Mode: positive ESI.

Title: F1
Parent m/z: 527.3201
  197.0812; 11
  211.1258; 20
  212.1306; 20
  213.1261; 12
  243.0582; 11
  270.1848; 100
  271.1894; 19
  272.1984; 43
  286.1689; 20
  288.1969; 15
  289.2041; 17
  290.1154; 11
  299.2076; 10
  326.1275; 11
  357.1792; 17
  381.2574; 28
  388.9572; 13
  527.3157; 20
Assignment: [M+Na]+ of C26H48O9; probably Rha-C10-C10, CCCCCCCC(CC(=O)O)OC(=O)CC(CCCCCCC)OC1OC(C)C(O)C(O)C1O or a near isomer. A better scan would help confirm this. Estimated probability 0.71. RT 4.4 min.
Possible structures for C26H48O9 [M+Na]+ (probability): Rha-C10-C10, CCCCCCCC(CC(=O)O)OC(=O)CC(CCCCCCC)OC1OC(C)C(O)C(O)C1O (33%); other (67%)
Fragment ions: 527.3157: precursor; 381.2574: C20H38NaO5+; 197.0812: C10H13O4+

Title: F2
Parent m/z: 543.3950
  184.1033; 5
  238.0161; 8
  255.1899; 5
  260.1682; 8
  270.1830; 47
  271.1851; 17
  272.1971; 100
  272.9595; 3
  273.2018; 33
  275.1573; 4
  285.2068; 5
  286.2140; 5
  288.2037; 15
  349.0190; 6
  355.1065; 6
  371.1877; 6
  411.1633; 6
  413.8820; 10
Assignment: Best ion formula, uncertain: C36H51N2O2+. A better scan would help confirm this. Estimated probability 0.83. RT 4.5 min.
Possible structures for C18H25NO [2M+H]+ (probability): 2-Nonylquinolin-4(1h)-One, CCCCCCCCCc1cc(=O)c2ccccc2[nH]1 (14%); Cyclazocine, CC1C2Cc3ccc(O)cc3C1(C)CCN2CC1CC1 (4%); other (82%)
Fragment ions: 286.2140: C19H28NO+; 272.1971: C18H26NO+; 270.1830: C18H24NO+

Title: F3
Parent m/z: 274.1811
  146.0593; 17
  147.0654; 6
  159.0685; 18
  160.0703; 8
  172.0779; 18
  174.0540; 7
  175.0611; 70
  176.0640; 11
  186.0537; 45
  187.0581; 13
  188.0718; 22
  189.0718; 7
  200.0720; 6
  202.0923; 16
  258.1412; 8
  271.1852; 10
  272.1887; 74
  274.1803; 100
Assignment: C17H24NO2+; most likely C17H23NO2 as [M+H]+. No structure assigned. RT 4.6 min.

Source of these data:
Sample origin: Pseudomonas aeruginosa
Instrument: microTOF LC
Preparation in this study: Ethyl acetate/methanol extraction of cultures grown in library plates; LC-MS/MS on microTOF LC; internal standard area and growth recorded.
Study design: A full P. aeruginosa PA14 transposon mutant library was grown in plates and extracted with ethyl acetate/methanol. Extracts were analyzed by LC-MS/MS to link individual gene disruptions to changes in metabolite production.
Strain: PA14
Genotype: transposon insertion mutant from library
Extract: ethyl acetate/methanol
Title: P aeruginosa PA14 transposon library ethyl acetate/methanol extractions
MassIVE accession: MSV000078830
